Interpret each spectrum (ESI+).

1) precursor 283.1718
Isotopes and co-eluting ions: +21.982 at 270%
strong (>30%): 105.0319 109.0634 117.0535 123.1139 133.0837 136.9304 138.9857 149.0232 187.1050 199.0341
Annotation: No formula scored well. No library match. Retention 5.3 min. Collision energy 20.

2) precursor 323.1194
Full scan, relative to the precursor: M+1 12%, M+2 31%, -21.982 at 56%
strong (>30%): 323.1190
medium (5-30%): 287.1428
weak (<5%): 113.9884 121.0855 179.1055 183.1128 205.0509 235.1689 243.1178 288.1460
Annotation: Precursor loses HCl to 287.1428. By mass alone: 121.0855 C5H13O3+. No formula scored well. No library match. Retention 5.3 min. Collision energy 23.

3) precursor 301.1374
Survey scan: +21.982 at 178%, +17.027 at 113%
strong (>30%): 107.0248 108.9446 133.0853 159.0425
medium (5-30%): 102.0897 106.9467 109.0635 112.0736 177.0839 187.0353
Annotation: By mass alone: 133.0853 C6H13O3+. No formula scored well. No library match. Retention 5.3 min. Collision energy 22.

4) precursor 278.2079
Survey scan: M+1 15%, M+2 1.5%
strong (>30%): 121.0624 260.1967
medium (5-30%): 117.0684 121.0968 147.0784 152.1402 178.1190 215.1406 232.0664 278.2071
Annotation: Precursor loses H2O to 260.1967. No formula scored well. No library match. Retention 5.5 min. Collision energy 20.

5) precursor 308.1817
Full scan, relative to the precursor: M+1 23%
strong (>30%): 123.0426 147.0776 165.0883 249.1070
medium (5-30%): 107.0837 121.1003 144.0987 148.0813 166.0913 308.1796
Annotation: Tentative composition C17H26NO4+. A better scan would help confirm this. Some main peaks are unassigned, so the spectrum may be mixed. Retention 5.6 min. Collision energy 22.

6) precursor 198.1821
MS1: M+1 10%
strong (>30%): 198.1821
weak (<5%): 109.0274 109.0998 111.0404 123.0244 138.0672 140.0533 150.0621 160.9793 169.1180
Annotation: By mass alone: 109.0998 C8H13+. No formula scored well. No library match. Retention 5.7 min. Collision energy 13.

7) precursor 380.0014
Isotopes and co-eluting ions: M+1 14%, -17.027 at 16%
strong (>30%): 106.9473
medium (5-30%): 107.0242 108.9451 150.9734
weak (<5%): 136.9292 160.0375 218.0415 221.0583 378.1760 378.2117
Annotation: Formula candidates: C17H16BrClNO2+ (54% of fragment height); C15H12BrFN3O3+ (58% of fragment height). Top candidate: [M+H]+ of C17H15BrClNO2. If C17H16BrClNO2+: peaks explained: 150.9734 C4H8BrO+, 107.0242 C4H8ClO+, 106.9473 C2H4Br+. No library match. Retention 5.7 min. Collision energy 28.

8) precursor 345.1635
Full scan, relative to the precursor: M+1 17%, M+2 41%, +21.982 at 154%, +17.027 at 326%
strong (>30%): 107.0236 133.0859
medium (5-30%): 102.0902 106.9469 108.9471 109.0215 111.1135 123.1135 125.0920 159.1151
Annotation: By mass alone: 159.1151 C12H15+. No formula scored well. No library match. Retention 5.8 min. Collision energy 25.

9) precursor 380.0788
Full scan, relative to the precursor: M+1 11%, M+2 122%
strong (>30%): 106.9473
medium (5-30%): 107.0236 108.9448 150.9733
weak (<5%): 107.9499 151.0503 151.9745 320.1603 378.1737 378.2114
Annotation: Reads as inorganic or metal-containing ion. Retention 5.8 min. Collision energy 28.

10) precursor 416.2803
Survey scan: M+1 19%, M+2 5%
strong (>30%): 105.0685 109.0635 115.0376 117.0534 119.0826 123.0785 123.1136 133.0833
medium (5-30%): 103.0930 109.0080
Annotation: By mass alone: 117.0534 C5H9O3+, 115.0376 C5H7O3+, 105.0685 C8H9+. No formula scored well. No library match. Retention 5.8 min. Collision energy 31.

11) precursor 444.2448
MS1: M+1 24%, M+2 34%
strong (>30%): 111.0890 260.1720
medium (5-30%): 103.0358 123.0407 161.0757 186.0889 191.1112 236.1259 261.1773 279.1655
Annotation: No formula scored well. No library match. Retention 5.9 min. Collision energy 33.

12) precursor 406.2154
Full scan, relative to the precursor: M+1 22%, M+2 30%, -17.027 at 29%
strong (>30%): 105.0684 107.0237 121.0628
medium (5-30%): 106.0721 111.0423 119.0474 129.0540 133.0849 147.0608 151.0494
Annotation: By mass alone: 133.0849 C6H13O3+, 129.0540 C6H9O3+, 105.0684 C8H9+. No formula scored well. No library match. Retention 6.1 min. Collision energy 30.

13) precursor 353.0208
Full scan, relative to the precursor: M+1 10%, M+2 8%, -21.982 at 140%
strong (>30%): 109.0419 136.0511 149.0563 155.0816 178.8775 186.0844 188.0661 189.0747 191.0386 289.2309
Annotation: No formula scored well. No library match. Retention 6.1 min. Collision energy 26.

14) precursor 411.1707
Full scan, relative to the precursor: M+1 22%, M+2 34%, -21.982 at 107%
strong (>30%): 375.1958 [C22H28FO4+ (loss of HCl)] 411.1707 [C22H29ClFO4+ precursor]
medium (5-30%): 376.1966 409.1551
weak (<5%): 105.0691 [C8H9+] 108.9435 109.0215 [C4H7ClF+] 153.0461 290.2071 331.1707
Annotation: Tentative composition C22H29ClFO4+. Retention 6.1 min. Collision energy 30.
Candidates for C22H28ClFO4 [M+H]+, with the chance of each: Clocortolone, CC1CC2C3CC(F)C4=CC(=O)C=CC4(C)C3(Cl)C(O)CC2(C)C1C(=O)CO, p=30%; CC1CC2C3CC(F)=C4CC(=O)C=CC4(C)C3(Cl)C(O)CC2(C)C1C(=O)CO, p=5%; none of these, p=65%

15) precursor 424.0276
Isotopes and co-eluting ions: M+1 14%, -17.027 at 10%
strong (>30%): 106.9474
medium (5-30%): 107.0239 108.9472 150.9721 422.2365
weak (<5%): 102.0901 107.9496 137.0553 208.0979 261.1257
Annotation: Reads as inorganic or metal-containing ion. Retention 6.1 min. Collision energy 31.

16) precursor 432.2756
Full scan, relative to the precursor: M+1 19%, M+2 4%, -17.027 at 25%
strong (>30%): 105.0680 [C8H9+] 121.0631 [C8H9O+] 133.0838
medium (5-30%): 102.0901 106.9475 115.0370 [C5H7O3+] 124.1164 129.0534 [C6H9O3+] 159.0628 216.1201 [C10H18NO4+]
Annotation: Tentative composition C18H42NO10+. Another ion of the same compound would help confirm this. Retention 6.1 min. Collision energy 32.

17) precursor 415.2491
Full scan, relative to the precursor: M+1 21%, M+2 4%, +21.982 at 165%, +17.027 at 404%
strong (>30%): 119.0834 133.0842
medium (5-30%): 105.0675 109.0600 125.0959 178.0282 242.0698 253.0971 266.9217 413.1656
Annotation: Tentative composition C18H39O10+. A better scan would help confirm this. Some main peaks are unassigned, so the spectrum may be mixed. Retention 6.1 min. Collision energy 31.

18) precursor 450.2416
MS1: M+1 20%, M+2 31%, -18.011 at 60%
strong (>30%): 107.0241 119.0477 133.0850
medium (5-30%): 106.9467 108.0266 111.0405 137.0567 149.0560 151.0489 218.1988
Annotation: By mass alone: 133.0850 C6H13O3+. No formula scored well. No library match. Retention 6.4 min. Collision energy 34.

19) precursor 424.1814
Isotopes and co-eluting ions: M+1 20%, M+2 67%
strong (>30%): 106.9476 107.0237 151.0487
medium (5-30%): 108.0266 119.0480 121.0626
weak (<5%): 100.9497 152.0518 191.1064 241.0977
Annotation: Formula candidates: C17H35N3O3PS2+ (86% of fragment height). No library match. Retention 6.4 min. Collision energy 31.

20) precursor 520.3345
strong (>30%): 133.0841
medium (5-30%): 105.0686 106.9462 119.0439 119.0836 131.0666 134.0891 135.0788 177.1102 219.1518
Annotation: By mass alone: 119.0836 C9H11+, 105.0686 C8H9+. No formula scored well. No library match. Retention 6.7 min. Collision energy 39.

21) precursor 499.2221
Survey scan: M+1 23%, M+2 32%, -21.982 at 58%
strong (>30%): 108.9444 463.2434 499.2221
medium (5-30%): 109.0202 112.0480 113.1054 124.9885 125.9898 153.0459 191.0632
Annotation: Precursor loses HCl to 463.2434. No formula scored well. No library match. Retention 6.7 min. Collision energy 37.

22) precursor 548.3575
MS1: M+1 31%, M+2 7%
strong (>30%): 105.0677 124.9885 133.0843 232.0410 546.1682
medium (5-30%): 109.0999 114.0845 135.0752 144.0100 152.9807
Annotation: By mass alone: 109.0999 C8H13+. No formula scored well. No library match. Retention 6.7 min. Collision energy 41.4.

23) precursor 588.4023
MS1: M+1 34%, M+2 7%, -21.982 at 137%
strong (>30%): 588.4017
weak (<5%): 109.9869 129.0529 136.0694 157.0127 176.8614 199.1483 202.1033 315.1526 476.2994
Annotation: No formula scored well. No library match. Retention 6.8 min. Collision energy 45.

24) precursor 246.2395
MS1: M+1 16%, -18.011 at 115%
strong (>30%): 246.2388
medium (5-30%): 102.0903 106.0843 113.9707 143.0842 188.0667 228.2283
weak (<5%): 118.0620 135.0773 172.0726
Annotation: Precursor loses H2O to 228.2283. No formula scored well. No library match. Retention 6.8 min. Collision energy 17.

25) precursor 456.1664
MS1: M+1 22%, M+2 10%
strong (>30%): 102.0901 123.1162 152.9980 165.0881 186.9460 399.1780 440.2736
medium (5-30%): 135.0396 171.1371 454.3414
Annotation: By mass alone: 171.1371 C10H19O2+, 123.1162 C9H15+. No formula scored well. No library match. Retention 6.9 min. Collision energy 34.

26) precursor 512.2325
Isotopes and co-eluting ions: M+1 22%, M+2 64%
strong (>30%): 106.9469 107.0237 [C5H3N2O+]
medium (5-30%): 102.0887 103.0919 104.1058 [C5H14NO+] 107.9531 150.9738 151.0487 [C7H7N2O2+] 270.0694 [C11H16N3OS2+] 339.2053
Annotation: Tentatively Litronesib, CCNCCS(=O)(=O)NCC1(c2ccccc2)SC(NC(=O)C(C)(C)C)=NN1C(=O)C(C)(C)C (C23H37N5O4S2, [M+H]+). Retention 6.9 min. Collision energy 39.
Candidates for C23H37N5O4S2 [M+H]+, with the chance of each: Litronesib, CCNCCS(=O)(=O)NCC1(c2ccccc2)SC(NC(=O)C(C)(C)C)=NN1C(=O)C(C)(C)C, p=58%; none of these, p=42%

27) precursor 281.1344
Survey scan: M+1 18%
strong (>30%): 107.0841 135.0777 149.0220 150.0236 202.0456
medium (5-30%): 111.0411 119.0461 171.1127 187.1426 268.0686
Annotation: Precursor loses C6H10O4 to 135.0777. By mass alone: 107.0841 C8H11+. No formula scored well. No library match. Retention 7.0 min. Collision energy 20.

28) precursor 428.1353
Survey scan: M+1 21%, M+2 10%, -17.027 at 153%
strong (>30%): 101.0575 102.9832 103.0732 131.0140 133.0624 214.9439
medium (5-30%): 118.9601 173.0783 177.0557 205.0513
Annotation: No formula scored well. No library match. Retention 7.1 min. Collision energy 32.

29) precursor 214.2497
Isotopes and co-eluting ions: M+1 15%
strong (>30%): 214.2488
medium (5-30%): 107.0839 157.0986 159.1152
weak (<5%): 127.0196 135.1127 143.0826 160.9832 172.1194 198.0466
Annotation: No formula scored well. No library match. Retention 7.1 min. Collision energy 15.

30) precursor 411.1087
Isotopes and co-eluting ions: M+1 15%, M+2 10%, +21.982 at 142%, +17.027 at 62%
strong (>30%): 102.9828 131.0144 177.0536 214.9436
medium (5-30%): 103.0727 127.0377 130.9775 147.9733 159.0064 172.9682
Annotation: No formula scored well. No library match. Retention 7.2 min. Collision energy 30.

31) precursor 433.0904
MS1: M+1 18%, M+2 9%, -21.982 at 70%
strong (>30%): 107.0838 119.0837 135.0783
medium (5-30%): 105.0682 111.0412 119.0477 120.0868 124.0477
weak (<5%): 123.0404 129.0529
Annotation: By mass alone: 119.0837 C9H11+, 107.0838 C8H11+, 105.0682 C8H9+. No formula scored well. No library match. Retention 7.2 min. Collision energy 32.

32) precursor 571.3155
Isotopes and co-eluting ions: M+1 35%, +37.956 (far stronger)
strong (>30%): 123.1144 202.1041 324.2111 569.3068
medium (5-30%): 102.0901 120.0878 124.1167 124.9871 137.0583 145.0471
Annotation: No formula scored well. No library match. Retention 7.2 min. Collision energy 43.

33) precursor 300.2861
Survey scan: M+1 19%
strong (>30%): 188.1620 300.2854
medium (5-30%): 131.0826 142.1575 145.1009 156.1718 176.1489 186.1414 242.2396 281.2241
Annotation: Formula candidates: C18H38NO2+ (33% of fragment height). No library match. Retention 7.4 min. Collision energy 22.

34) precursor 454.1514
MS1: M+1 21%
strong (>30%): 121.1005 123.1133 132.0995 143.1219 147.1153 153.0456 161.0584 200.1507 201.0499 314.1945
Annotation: By mass alone: 147.1153 C11H15+, 121.1005 C9H13+. No formula scored well. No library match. Retention 7.5 min. Collision energy 34.

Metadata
Sample origin: Homo sapiens
MS platform: Agilent 6550 QTOF
Material: follicular fluid
Method: RPLC positive mode
Sample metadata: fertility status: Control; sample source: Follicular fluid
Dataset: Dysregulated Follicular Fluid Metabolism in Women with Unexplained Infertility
